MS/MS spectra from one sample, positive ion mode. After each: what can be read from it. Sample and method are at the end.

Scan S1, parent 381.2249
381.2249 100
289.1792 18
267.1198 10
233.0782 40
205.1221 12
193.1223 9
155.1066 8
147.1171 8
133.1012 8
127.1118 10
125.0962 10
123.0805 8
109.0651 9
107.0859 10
Fragments with one fitting formula: 155.1066 C9H15O2+, 147.1171 C11H15+, 133.1012 C10H13+, 127.1118 C8H15O+, 125.0962 C8H13O+, 123.0805 C8H11O+, 109.0651 C7H9O+, 107.0859 C8H11+. No confident formula. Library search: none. It comes off at 239 s.

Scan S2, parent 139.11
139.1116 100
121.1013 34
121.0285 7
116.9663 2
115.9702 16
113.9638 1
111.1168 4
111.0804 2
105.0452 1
Fragments with one fitting formula: 111.1168 C8H15+. No confident formula. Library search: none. It comes off at 239 s.

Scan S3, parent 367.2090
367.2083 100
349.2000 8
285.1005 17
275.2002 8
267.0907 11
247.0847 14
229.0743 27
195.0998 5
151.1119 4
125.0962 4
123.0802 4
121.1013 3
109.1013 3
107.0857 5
Fragments with one fitting formula: 151.1119 C10H15O+, 125.0962 C8H13O+, 123.0802 C8H11O+, 109.1013 C8H13+, 107.0857 C8H11+. No confident formula. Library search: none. It comes off at 240 s.

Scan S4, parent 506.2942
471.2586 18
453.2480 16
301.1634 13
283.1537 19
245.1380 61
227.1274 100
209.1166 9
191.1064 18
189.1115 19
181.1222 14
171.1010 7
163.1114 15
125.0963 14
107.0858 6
Fragments with one fitting formula: 163.1114 C11H15O+, 125.0963 C8H13O+, 107.0858 C8H11+. No confident formula. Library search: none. It comes off at 240 s.

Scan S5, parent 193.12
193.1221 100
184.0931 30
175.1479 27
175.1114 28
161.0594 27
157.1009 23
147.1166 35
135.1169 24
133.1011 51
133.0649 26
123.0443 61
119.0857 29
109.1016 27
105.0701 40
Fragments with one fitting formula: 119.0857 C9H11+, 109.1016 C8H13+. No confident formula. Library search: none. It comes off at 240 s.

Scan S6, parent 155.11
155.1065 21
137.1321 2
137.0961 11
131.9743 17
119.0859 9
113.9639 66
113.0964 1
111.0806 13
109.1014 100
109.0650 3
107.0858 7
No confident formula. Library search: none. It comes off at 240 s.

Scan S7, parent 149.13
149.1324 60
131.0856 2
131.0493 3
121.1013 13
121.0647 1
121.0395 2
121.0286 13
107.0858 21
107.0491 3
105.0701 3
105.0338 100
No confident formula. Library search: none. It comes off at 240 s.

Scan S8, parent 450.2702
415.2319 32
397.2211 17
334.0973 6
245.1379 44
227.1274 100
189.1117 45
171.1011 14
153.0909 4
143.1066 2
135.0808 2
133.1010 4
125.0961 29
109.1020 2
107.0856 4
Fragments with one fitting formula: 125.0961 C8H13O+. No confident formula. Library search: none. It comes off at 241 s.

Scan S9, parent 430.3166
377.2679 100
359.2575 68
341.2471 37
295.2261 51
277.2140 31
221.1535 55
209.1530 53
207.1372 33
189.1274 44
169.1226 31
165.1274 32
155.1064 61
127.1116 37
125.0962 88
Fragments with one fitting formula: 169.1226 C10H17O2+, 165.1274 C11H17O+, 155.1064 C9H15O2+, 127.1116 C8H15O+, 125.0962 C8H13O+. No confident formula. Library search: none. It comes off at 241 s.

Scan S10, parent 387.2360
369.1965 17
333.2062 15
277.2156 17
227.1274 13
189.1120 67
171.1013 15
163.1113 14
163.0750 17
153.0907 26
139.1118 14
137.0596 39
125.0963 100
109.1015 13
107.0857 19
Fragments with one fitting formula: 171.1013 C9H15O3+, 163.1113 C11H15O+, 139.1118 C9H15O+, 125.0963 C8H13O+, 109.1015 C8H13+, 107.0857 C8H11+. No confident formula. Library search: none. It comes off at 241 s.

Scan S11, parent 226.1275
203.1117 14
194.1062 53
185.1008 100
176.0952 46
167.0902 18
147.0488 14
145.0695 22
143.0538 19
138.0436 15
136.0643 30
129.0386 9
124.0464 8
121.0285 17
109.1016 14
Fragments with one fitting formula: 109.1016 C8H13+. No confident formula. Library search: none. It comes off at 242 s.

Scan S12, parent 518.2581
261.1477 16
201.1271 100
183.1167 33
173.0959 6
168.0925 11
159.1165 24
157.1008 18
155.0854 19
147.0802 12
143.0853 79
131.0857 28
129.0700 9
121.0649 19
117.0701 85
Fragments with one fitting formula: 159.1165 C12H15+, 157.1008 C12H13+, 155.0854 C12H11+, 143.0853 C11H11+, 131.0857 C10H11+, 129.0700 C10H9+, 121.0649 C8H9O+, 117.0701 C9H9+. No confident formula. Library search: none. It comes off at 242 s.

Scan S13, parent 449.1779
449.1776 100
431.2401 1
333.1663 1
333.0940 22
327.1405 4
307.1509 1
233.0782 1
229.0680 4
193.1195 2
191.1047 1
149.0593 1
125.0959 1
No confident formula. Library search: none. It comes off at 243 s.

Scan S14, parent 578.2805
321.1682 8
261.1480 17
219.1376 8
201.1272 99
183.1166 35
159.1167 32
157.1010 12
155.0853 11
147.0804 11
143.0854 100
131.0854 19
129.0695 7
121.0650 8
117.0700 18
Fragments with one fitting formula: 159.1167 C12H15+, 157.1010 C12H13+, 155.0853 C12H11+, 143.0854 C11H11+, 131.0854 C10H11+, 129.0695 C10H9+, 121.0650 C8H9O+, 117.0700 C9H9+. No confident formula. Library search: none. It comes off at 244 s.

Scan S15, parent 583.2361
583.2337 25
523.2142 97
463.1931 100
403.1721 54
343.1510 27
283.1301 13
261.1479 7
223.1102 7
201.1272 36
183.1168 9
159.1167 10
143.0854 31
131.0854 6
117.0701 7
Fragments with one fitting formula: 159.1167 C12H15+, 143.0854 C11H11+, 131.0854 C10H11+, 117.0701 C9H9+. No confident formula. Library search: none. It comes off at 244 s.

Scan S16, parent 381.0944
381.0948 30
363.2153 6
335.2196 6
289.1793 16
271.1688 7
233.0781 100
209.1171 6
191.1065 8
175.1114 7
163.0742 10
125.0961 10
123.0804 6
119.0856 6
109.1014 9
Fragments with one fitting formula: 125.0961 C8H13O+, 123.0804 C8H11O+, 119.0856 C9H11+, 109.1014 C8H13+. No confident formula. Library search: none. It comes off at 244 s.

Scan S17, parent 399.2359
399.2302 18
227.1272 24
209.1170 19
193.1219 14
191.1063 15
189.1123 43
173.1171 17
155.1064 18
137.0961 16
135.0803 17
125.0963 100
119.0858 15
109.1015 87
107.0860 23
Fragments with one fitting formula: 173.1171 C9H17O3+, 155.1064 C9H15O2+, 137.0961 C9H13O+, 135.0803 C9H11O+, 125.0963 C8H13O+, 119.0858 C9H11+, 109.1015 C8H13+, 107.0860 C8H11+. No confident formula. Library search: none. It comes off at 244 s.

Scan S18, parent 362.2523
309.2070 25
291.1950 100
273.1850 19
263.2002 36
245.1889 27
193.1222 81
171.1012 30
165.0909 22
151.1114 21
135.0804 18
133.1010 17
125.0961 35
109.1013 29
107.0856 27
Fragments with one fitting formula: 171.1012 C9H15O3+, 151.1114 C10H15O+, 135.0804 C9H11O+, 133.1010 C10H13+, 125.0961 C8H13O+, 109.1013 C8H13+, 107.0856 C8H11+. No confident formula. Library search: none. It comes off at 245 s.

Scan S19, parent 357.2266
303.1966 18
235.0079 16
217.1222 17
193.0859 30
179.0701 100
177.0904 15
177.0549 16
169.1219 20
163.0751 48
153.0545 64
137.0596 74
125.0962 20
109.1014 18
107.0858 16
Fragments with one fitting formula: 169.1219 C10H17O2+, 153.0545 C8H9O3+, 125.0962 C8H13O+, 109.1014 C8H13+, 107.0858 C8H11+. No confident formula. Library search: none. It comes off at 246 s.

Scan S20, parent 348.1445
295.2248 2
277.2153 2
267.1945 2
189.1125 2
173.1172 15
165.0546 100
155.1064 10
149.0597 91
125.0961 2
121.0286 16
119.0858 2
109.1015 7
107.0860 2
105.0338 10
Fragments with one fitting formula: 173.1172 C9H17O3+, 155.1064 C9H15O2+, 109.1015 C8H13+. No confident formula. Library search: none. It comes off at 246 s.

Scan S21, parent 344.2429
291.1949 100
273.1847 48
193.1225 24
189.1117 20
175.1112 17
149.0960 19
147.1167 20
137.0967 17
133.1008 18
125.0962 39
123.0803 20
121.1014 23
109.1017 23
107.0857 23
Fragments with one fitting formula: 133.1008 C10H13+, 125.0962 C8H13O+, 123.0803 C8H11O+, 109.1017 C8H13+, 107.0857 C8H11+. No confident formula. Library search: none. It comes off at 247 s.

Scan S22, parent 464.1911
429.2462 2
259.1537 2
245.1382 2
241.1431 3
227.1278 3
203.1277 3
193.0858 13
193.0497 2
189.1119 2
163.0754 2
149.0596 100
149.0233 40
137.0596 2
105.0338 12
No confident formula. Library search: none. It comes off at 248 s.

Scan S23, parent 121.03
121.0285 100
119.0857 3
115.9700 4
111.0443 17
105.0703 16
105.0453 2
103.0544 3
No confident formula. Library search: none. It comes off at 249 s.

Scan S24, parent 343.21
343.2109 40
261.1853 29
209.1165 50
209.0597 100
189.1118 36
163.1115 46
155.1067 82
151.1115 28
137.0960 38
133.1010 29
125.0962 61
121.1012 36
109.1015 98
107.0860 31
Fragments with one fitting formula: 163.1115 C11H15O+, 155.1067 C9H15O2+, 151.1115 C10H15O+, 137.0960 C9H13O+, 133.1010 C10H13+, 125.0962 C8H13O+, 109.1015 C8H13+, 107.0860 C8H11+. No confident formula. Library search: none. It comes off at 250 s.

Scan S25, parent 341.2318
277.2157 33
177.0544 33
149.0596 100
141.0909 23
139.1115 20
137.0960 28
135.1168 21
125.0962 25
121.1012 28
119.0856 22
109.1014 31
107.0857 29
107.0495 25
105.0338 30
Fragments with one fitting formula: 141.0909 C8H13O2+, 139.1115 C9H15O+, 137.0960 C9H13O+, 135.1168 C10H15+, 125.0962 C8H13O+, 119.0856 C9H11+, 109.1014 C8H13+, 107.0857 C8H11+, 107.0495 C7H7O+. No confident formula. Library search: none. It comes off at 250 s.

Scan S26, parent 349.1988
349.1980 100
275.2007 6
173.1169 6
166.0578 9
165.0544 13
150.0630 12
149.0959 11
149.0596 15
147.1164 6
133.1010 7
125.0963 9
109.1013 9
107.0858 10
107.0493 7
Fragments with one fitting formula: 173.1169 C9H17O3+, 149.0959 C10H13O+, 147.1164 C11H15+, 133.1010 C10H13+, 125.0963 C8H13O+, 109.1013 C8H13+, 107.0858 C8H11+, 107.0493 C7H7O+. No confident formula. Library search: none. It comes off at 251 s.

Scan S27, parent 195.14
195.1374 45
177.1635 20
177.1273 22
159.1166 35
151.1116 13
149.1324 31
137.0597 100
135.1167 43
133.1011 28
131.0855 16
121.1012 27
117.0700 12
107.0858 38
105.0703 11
Fragments with one fitting formula: 107.0858 C8H11+, 105.0703 C8H9+. No confident formula. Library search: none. It comes off at 251 s.

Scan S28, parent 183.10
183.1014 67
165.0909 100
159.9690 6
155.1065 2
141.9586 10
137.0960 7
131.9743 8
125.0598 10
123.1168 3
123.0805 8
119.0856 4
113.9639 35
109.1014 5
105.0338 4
Fragments with one fitting formula: 137.0960 C9H13O+, 125.0598 C7H9O2+, 123.0805 C8H11O+, 109.1014 C8H13+. No confident formula. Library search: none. It comes off at 252 s.

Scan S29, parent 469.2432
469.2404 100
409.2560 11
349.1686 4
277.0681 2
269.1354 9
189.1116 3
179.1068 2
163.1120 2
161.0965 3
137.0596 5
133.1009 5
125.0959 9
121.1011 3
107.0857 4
Fragments with one fitting formula: 163.1120 C11H15O+, 133.1009 C10H13+, 125.0959 C8H13O+, 107.0857 C8H11+. No confident formula. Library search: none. It comes off at 252 s.

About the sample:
The study covers: Homo sapiens, Felis catus
Acquired on: qExactive
Method: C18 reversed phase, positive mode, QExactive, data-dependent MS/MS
Extract: 70% methanol swab extract
Dataset: Fermentation Festival Samples GNPS
